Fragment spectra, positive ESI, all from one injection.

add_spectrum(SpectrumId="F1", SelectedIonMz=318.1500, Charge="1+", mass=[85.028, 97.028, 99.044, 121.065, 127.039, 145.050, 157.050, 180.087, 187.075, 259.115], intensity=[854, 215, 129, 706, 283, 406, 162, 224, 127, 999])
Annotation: Fragments with one fitting formula: 85.028 C4H5O2+. Observed at 33 s.

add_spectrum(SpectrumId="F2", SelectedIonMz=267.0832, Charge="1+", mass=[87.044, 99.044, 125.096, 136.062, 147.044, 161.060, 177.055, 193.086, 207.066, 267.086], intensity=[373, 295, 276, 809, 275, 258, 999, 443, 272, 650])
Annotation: Tentative composition C11H16NaO6+. This scan alone may not settle the call. Observed at 26 s.
Peaks: 267.086: precursor | 207.066: C11H11O4+ (H5NaO2 lost) | 193.086: C11H13O3+ (H3NaO3 lost) | 177.055: C10H9O3+ (CH7NaO3 lost) | 161.060: C10H9O2+ (CH7NaO4 lost) | 147.044: C9H7O2+ (C2H9NaO4 lost) | 99.044: C5H7O2+ (C6H9NaO4 lost) | 87.044: C4H7O2+ (C7H9NaO4 lost)

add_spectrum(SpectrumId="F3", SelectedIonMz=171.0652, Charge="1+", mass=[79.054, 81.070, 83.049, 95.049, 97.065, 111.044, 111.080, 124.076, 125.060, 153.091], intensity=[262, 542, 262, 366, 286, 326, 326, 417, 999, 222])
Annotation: C8H11O4+; most likely C8H10O4 as [M+H]+. No structure assigned. Observed at 32 s.
Peaks: 125.060: C7H9O2+ (CH2O2 lost) | 111.044: C6H7O2+ (C2H4O2 lost) | 97.065: C6H9O+ (C2H2O3 lost) | 95.049: C6H7O+ (C2H4O3 lost) | 83.049: C5H7O+ (C3H4O3 lost) | 81.070: C6H9+ (C2H2O4 lost) | 79.054: C6H7+ (C2H4O4 lost)

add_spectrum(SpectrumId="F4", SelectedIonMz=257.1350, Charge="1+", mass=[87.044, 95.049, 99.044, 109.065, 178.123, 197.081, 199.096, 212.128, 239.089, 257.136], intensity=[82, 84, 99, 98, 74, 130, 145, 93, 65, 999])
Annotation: Fragments with one fitting formula: 87.044 C4H7O2+. Observed at 32 s.

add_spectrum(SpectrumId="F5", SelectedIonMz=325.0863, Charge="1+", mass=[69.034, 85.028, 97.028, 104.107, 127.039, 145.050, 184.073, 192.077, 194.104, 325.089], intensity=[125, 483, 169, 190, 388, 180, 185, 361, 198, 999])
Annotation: Fragments with one fitting formula: 104.107 C5H14NO+, 85.028 C4H5O2+. Tentative formulas, best first: C14H17N2O5S+ (97% of fragment height). Observed at 27 s.

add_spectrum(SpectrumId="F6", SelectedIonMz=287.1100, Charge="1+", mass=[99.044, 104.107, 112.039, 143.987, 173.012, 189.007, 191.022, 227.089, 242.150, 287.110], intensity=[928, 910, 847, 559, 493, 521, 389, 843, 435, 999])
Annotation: Neutral losses: C2H4O2 to 227.089. Fragments with one fitting formula: 112.039 C5H6NO2+, 104.107 C5H14NO+. Observed at 29 s.

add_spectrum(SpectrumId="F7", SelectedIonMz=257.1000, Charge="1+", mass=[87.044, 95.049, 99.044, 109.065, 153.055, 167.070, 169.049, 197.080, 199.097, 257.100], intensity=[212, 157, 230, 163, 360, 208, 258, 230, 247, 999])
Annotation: Neutral losses: C2H4O2 to 197.080, C6H10O5 to 95.049. Fragments with one fitting formula: 87.044 C4H7O2+. Observed at 30 s.

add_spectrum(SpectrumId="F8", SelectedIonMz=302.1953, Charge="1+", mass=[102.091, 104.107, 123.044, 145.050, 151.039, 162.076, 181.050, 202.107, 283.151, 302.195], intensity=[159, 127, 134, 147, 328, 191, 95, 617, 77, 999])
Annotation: Tentative composition C15H28NO5+. Observed at 32 s.
Possible structures for C15H27NO5 [M+H]+ (probability): CC1(C)CC(O)CC(C)(C)N1CCOC(=O)CCC(=O)O 0.22 | CC1(C)CC(O)CC(C)(C)N1CCOC(=O)CCOC=O 0.08 | none of these 0.70
Peaks: 302.195: precursor | 202.107: C9H16NO4+ (C6H12O lost) | 162.076: C6H12NO4+ (C9H16O lost) | 151.039: C8H7O3+ (C7H21NO2 lost) | 145.050: C6H9O4+ (C9H19NO lost) | 123.044: C7H7O2+ (C8H21NO3 lost) | 104.107: C5H14NO+ (C10H14O4 lost) | 102.091: C5H12NO+

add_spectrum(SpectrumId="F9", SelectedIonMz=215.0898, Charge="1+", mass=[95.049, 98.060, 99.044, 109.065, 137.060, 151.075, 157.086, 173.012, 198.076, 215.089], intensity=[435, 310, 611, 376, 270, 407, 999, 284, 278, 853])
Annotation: Neutral losses: CH2O2 + H2O to 151.075. Observed at 29 s.

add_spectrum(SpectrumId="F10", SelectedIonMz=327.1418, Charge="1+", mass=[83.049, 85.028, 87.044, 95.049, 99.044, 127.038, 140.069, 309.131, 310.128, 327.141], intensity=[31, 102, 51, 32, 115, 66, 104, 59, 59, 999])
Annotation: Neutral losses: H2O to 309.131. Fragments with one fitting formula: 87.044 C4H7O2+, 85.028 C4H5O2+. Observed at 33 s.

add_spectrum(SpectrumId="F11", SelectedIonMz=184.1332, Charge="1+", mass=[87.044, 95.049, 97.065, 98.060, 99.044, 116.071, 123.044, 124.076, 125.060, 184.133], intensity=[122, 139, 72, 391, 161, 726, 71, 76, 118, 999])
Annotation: C10H18NO2+; most likely C10H17NO2 as [M+H]+. No structure assigned. Observed at 25 s.
Peaks: 184.133: precursor | 125.060: C7H9O2+ (C3H9N lost) | 124.076: C7H10NO+ (C3H8O lost) | 116.071: C5H10NO2+ (C5H8 lost) | 99.044: C5H7O2+ (C5H11N lost) | 98.060: C5H8NO+ (C5H10O lost) | 97.065: C6H9O+ (C4H9NO lost) | 95.049: C6H7O+ (C4H11NO lost) | 87.044: C4H7O2+ (C6H11N lost)

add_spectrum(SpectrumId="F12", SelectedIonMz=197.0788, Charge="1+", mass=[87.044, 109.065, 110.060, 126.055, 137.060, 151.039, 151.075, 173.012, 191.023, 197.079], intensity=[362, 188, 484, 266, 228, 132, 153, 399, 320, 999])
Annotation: Tentative composition C8H14NaO4+. This scan alone may not settle the call. Observed at 27 s.

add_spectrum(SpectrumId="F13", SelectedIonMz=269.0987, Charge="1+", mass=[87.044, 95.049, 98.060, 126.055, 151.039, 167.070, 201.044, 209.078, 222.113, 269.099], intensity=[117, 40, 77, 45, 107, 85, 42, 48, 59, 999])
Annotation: Neutral losses: C2H4O2 to 209.078. Fragments with one fitting formula: 87.044 C4H7O2+. Observed at 33 s.

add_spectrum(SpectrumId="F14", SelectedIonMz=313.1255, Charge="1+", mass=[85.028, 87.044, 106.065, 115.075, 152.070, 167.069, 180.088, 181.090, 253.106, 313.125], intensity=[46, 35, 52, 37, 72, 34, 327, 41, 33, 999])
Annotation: Neutral losses: C2H4O2 to 253.106, C6H10O4 to 167.069. Fragments with one fitting formula: 106.065 C7H8N+, 87.044 C4H7O2+, 85.028 C4H5O2+. Observed at 33 s.

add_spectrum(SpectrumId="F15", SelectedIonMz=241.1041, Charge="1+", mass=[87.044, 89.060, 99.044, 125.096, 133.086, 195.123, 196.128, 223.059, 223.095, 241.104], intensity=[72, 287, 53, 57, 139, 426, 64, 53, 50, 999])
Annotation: Tentative composition C10H18NaO5+. Another ion of the same compound would help confirm this. Observed at 29 s.
Peaks: 241.104: precursor | 223.095: C10H16NaO4+ (H2O lost) | 99.044: C5H7O2+ (C5H11NaO3 lost) | 89.060: C4H9O2+ (C6H9NaO3 lost) | 87.044: C4H7O2+ (C6H11NaO3 lost)

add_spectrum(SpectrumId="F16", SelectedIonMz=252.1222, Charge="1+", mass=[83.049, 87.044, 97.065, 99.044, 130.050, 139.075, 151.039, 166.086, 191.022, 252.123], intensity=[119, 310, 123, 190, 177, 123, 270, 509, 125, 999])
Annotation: Tentative composition C11H19NNaO4+. Another ion of the same compound would help confirm this. Observed at 28 s.
Peaks: 252.123: precursor | 166.086: C9H12NO2+ (C2H7NaO2 lost) | 151.039: C8H7O3+ (C3H12NNaO lost) | 139.075: C8H11O2+ (C3H8NNaO2 lost) | 130.050: C5H8NO3+ (C6H11NaO lost) | 99.044: C5H7O2+ (C6H12NNaO2 lost) | 97.065: C6H9O+ (C5H10NNaO3 lost) | 87.044: C4H7O2+ (C7H12NNaO2 lost) | 83.049: C5H7O+ (C6H12NNaO3 lost)

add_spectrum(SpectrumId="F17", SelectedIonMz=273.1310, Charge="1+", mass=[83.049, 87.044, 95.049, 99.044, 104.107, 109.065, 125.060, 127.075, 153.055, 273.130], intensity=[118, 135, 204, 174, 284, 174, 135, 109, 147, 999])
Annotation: Neutral losses: C6H10O4 to 127.075. Fragments with one fitting formula: 104.107 C5H14NO+, 87.044 C4H7O2+. Observed at 32 s.

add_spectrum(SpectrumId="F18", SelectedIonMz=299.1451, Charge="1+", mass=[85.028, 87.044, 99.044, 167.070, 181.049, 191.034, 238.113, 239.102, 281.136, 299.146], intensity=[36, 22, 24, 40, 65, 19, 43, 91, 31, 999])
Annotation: Tentative composition C13H24NaO6+. This scan alone may not settle the call. Observed at 31 s.

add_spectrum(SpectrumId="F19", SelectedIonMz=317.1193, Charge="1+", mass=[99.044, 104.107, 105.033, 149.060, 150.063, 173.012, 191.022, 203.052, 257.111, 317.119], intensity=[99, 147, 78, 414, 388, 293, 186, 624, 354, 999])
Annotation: C12H22NaO8+; most likely C12H22O8 as [M+Na]+. No structure assigned. Observed at 28 s.

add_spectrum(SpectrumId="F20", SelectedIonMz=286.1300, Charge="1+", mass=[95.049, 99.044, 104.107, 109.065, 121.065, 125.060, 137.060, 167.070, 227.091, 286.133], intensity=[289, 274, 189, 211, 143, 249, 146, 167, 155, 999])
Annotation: Tentative composition C13H20NO6+. This scan alone may not settle the call. Observed at 34 s.
Possible structures for C13H19NO6 [M+H]+ (probability): 5-hydroxymethyl-2-furoylcarnitine, C[N+](C)(C)CC(CC(=O)[O-])OC(=O)c1ccc(CO)o1 0.32 | C=C(C(=C)C(=O)OC(CC(=O)[O-])C[N+](C)(C)C)C(=O)O 0.04 | none of these 0.64
Peaks: 227.091: C11H15O5+ (C2H5NO lost) | 167.070: C9H11O3+ (C4H9NO3 lost) | 137.060: C8H9O2+ (C5H11NO4 lost) | 125.060: C7H9O2+ (C6H11NO4 lost) | 121.065: C8H9O+ (C5H11NO5 lost) | 109.065: C7H9O+ (C6H11NO5 lost) | 104.107: C5H14NO+ (C8H6O5 lost) | 99.044: C5H7O2+ (C8H13NO4 lost) | 95.049: C6H7O+ (C7H13NO5 lost)

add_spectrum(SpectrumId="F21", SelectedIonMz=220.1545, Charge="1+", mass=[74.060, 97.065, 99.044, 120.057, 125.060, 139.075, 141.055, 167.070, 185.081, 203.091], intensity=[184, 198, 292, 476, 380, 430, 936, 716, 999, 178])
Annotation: C10H22NO4+; most likely C10H18O4 as [M+NH4]+. No structure assigned. This scan alone may not settle the call. Observed at 28 s.
Peaks: 139.075: C8H11O2+ (C2H11NO2 lost) | 125.060: C7H9O2+ (C3H13NO2 lost) | 99.044: C5H7O2+ (C5H15NO2 lost) | 97.065: C6H9O+ (C4H13NO3 lost)

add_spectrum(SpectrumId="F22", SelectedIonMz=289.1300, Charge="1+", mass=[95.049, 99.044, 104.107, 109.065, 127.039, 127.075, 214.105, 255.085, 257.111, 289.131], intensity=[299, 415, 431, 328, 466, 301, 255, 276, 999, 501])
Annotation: Tentative composition C14H17N4O3+. This scan alone may not settle the call. Observed at 34 s.
Peaks: 289.131: precursor | 127.075: C7H11O2+ (C7H6N4O lost) | 127.039: C6H7O3+ (C8H10N4 lost) | 109.065: C7H9O+ (C7H8N4O2 lost) | 99.044: C5H7O2+ (C9H10N4O lost) | 95.049: C6H7O+ (C8H10N4O2 lost)

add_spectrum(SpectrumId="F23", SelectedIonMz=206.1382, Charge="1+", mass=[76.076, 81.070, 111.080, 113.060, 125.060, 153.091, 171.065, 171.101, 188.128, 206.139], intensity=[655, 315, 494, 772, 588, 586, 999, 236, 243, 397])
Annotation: Tentative composition C9H20NO4+. Observed at 33 s.
Peaks: 206.139: precursor | 188.128: C9H18NO3+ (H2O lost) | 171.101: C9H15O3+ (H2O + NH3 lost) | 125.060: C7H9O2+ (C2H11NO2 lost) | 113.060: C6H9O2+ (C3H11NO2 lost) | 111.080: C7H11O+ (C2H9NO3 lost) | 81.070: C6H9+ (C3H11NO4 lost)

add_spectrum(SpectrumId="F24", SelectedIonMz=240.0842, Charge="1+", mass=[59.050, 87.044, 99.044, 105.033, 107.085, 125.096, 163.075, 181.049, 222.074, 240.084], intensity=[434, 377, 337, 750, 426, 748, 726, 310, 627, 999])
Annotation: Neutral losses: H2O to 222.074. Tentative formulas, best first: C11H14NO5+ (82% of fragment height). If right, neutral C11H13NO5, [M+H]+. Assuming C11H14NO5+: peaks explained: 181.049 C9H9O4+, 163.075 C10H11O2+, 107.085 C8H11+, 105.033 C7H5O+, 99.044 C5H7O2+, 87.044 C4H7O2+, 59.050 C3H7O+. Observed at 27 s.

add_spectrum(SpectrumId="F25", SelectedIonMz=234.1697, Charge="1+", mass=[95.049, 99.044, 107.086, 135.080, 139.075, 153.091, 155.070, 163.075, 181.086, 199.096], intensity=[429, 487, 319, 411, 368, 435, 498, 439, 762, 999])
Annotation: C11H24NO4+; most likely C11H20O4 as [M+NH4]+. No structure assigned. This scan alone may not settle the call. Observed at 32 s.
Peaks: 139.075: C8H11O2+ (C3H13NO2 lost) | 107.086: C8H11+ (C3H13NO4 lost) | 99.044: C5H7O2+ (C6H17NO2 lost) | 95.049: C6H7O+ (C5H17NO3 lost)

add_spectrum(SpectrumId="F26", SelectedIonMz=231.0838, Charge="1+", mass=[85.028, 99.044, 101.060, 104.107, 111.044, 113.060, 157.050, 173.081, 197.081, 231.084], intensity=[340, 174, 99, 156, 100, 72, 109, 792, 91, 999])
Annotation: C8H16NaO6+; most likely C8H16O6 as [M+Na]+. No structure assigned. This scan alone may not settle the call. Observed at 31 s.
Peaks: 231.084: precursor | 173.081: C8H13O4+ (H3NaO2 lost) | 157.050: C7H9O4+ (CH7NaO2 lost) | 113.060: C6H9O2+ (C2H7NaO4 lost) | 111.044: C6H7O2+ (C2H9NaO4 lost) | 101.060: C5H9O2+ (C3H7NaO4 lost) | 99.044: C5H7O2+ (C3H9NaO4 lost) | 85.028: C4H5O2+ (C4H11NaO4 lost)

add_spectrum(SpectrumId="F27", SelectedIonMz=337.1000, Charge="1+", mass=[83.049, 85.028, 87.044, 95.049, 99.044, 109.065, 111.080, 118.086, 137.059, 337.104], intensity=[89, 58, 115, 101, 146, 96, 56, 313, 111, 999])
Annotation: Fragments with one fitting formula: 118.086 C5H12NO2+, 87.044 C4H7O2+, 85.028 C4H5O2+. Observed at 31 s.

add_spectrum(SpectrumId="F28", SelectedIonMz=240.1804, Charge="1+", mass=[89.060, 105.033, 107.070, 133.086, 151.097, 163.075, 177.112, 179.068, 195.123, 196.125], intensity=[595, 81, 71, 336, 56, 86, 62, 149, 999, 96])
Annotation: [M+NH4]+ of C10H22O5, probably 3,6,9,12-Tetraoxatetradecan-1-ol, CCOCCOCCOCCOCCO. Observed at 31 s.
Possible structures for C10H22O5 [M+NH4]+ (probability): 3,6,9,12-Tetraoxatetradecan-1-ol, CCOCCOCCOCCOCCO 0.70 | none of these 0.30
Peaks: 195.123: C8H19O5+ (C2H7N lost) | 177.112: C8H17O4+ (C2H9NO lost) | 151.097: C6H15O4+ (C4H11NO lost) | 107.070: C4H11O3+ (C6H15NO2 lost) | 89.060: C4H9O2+ (C6H17NO3 lost)

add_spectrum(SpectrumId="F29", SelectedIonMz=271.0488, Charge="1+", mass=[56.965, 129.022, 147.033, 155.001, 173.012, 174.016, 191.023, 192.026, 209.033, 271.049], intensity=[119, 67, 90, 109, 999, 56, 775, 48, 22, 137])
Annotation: Reads as metal adduct ion. Observed at 27 s.

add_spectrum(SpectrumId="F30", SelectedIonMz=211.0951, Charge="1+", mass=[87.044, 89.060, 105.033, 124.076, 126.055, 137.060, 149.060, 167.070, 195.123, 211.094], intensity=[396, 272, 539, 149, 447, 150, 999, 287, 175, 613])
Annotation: Fragments with one fitting formula: 89.060 C4H9O2+, 87.044 C4H7O2+. Observed at 30 s.

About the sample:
Organism: Homo sapiens
Mass spectrometer: Q Exactive
This injection: method: C18 reverse phase, positive ESI, Q Exactive; time: day 3; extract: ethanol-water (9:1); material: oral cavity swab
Tags: SEED, untargeted metabolomics, fecal
